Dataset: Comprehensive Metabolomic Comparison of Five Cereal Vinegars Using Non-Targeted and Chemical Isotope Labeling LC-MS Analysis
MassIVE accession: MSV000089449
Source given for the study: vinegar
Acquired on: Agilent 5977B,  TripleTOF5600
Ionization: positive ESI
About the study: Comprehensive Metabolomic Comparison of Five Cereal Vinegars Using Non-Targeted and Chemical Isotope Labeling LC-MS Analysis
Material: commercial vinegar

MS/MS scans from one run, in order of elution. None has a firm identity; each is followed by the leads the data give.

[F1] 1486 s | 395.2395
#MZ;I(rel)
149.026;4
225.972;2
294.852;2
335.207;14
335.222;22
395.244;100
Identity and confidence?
Best ion formula, uncertain: C20H36NaO6+.

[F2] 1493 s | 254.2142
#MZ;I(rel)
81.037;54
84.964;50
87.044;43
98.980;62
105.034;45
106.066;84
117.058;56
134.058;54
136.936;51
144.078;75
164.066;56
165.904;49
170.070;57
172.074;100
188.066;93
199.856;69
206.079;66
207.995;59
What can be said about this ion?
Not annotated.

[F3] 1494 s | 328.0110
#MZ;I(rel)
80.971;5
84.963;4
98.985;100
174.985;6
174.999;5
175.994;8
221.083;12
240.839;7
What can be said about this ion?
Best ion formula, uncertain: C9H19Cl3O4P+. What was isolated is the M+1 isotope of that ion.

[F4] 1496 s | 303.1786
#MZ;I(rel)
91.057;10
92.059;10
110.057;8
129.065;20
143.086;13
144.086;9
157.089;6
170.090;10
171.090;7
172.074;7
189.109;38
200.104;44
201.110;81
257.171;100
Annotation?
Best ion formula, uncertain: C18H24NO3+. What was isolated is the M+1 isotope of that ion.

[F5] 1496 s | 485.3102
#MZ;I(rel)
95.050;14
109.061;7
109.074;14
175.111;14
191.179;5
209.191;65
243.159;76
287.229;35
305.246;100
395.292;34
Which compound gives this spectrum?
Possibly a dimer of the ion at 243.159. Mass differences fit C6H12O6 to 305.246. Small ions: 95.050 C6H7O+.

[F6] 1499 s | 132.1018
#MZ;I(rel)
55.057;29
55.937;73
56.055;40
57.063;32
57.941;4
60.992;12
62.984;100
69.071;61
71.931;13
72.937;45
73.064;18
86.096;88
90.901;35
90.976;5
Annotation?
The ion is C6H14NO2+. Much of the strong signal is not assigned to this ion.

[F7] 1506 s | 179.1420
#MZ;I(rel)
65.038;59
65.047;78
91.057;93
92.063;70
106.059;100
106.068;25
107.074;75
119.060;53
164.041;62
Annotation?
Best ion formula, uncertain: C12H19O+.

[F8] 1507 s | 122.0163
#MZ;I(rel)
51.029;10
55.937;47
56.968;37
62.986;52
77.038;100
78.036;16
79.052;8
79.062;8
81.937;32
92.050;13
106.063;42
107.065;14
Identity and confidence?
Not annotated.

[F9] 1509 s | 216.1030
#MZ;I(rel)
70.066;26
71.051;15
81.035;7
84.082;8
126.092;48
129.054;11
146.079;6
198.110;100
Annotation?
Small ions: 84.082 C5H10N+, 70.066 C4H8N+.

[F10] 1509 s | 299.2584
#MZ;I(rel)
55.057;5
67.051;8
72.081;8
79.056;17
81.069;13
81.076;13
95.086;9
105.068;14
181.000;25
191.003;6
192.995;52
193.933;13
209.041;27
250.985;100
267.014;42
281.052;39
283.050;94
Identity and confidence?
Best ion formula, uncertain: C18H35O3+. Much of the strong signal is not assigned to this ion.

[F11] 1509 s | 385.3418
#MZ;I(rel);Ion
67.056;6;
72.090;5;
81.070;6;C6H9+
279.230;10;
349.174;5;
350.304;100;C22H40NO2+
367.316;44;
367.331;59;C22H43N2O2+
367.359;8;
Which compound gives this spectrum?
C22H45N2O3+; most likely C22H44N2O3 as [M+H]+. No structure assigned.

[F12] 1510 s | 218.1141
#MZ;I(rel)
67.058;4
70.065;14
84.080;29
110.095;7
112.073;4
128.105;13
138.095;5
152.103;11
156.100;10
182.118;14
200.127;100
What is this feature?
Small ions: 84.080 C5H10N+, 70.065 C4H8N+.

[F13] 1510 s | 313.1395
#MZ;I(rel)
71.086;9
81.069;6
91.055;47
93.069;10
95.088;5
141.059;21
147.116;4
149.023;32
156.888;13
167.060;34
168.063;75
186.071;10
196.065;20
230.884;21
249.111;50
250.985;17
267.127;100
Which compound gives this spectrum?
Small ions: 91.055 C7H7+, 71.086 C5H11+.

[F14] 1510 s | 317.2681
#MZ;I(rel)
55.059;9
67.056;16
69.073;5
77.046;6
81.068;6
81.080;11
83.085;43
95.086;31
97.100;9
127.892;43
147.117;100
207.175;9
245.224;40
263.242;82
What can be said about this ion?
C18H37O4+; most likely C18H36O4 as [M+H]+. No structure assigned.

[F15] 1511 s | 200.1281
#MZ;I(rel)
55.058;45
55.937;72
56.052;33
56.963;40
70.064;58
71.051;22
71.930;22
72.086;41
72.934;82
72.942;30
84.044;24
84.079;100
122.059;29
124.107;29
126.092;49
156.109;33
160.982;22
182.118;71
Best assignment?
Mass differences fit H2O to 182.118. Small ions: 84.044 C4H6NO+, 70.064 C4H8N+.

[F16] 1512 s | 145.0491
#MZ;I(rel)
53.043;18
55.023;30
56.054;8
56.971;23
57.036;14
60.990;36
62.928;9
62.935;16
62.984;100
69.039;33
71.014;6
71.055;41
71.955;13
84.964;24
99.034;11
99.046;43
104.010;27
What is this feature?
The ion is C6H9O4+. Much of the strong signal is not assigned to this ion.

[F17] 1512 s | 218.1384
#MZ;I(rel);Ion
70.066;6;C4H8N+
84.083;22;
128.106;10;
152.111;6;
156.103;20;C8H14NO2+
182.119;8;C10H16NO2+
200.127;100;C10H18NO3+
218.141;8;precursor
What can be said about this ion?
Best ion formula, uncertain: C10H20NO4+. This ion alone may not settle the call.

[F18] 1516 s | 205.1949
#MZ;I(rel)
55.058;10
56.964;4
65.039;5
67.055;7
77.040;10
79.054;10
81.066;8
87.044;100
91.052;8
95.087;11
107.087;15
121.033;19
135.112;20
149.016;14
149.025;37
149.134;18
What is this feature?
Best ion formula, uncertain: C15H25+. Much of the strong signal is not assigned to this ion.

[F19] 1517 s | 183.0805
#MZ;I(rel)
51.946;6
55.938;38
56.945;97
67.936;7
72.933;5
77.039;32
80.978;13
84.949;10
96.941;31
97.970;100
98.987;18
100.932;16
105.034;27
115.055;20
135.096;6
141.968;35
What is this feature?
Mass differences fit C6H6 to 105.034. Small ions: 115.055 C9H7+, 77.039 C6H5+.

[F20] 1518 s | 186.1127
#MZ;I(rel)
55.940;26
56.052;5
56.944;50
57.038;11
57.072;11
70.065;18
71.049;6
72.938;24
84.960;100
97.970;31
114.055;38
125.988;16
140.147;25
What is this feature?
Best ion formula, uncertain: C9H16NO3+. The call may need more than this one scan. Much of the strong signal is not assigned to this ion.

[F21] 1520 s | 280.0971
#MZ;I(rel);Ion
55.935;5;
65.042;8;
121.030;10;C7H5O2+
122.034;14;
149.024;90;C8H5O3+
150.027;100;
156.896;8;
174.050;9;
201.047;14;
202.050;36;C11H8NO3+
280.100;13;
Best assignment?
Best ion formula, uncertain: C17H14NO3+.

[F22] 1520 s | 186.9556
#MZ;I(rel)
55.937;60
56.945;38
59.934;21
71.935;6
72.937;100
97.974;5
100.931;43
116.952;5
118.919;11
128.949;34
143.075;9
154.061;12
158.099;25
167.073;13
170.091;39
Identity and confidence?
Reads as inorganic or metal-containing ion.

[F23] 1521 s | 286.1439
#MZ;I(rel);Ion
128.065;12;
141.076;10;
165.067;4;
182.102;5;
186.092;15;C12H12NO+
195.099;5;
198.094;14;
212.141;7;
222.126;19;C13H18O3+•
240.138;100;C16H18NO+
What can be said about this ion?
C17H20NO3+; most likely C17H19NO3 as [M+H]+. No structure assigned. This scan alone may not settle the call.

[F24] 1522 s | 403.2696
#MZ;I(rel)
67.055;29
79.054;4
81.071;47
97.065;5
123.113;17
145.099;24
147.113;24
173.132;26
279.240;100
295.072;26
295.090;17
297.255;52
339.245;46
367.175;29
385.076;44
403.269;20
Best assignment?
Small ions: 173.132 C13H17+, 81.071 C6H9+, 67.055 C5H7+. Formula candidates: C22H35N4O3+, score 0.08.

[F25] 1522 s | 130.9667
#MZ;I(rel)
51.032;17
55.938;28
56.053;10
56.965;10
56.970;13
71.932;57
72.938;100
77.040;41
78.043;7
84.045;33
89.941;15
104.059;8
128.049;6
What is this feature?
Reads as inorganic or metal-containing ion.
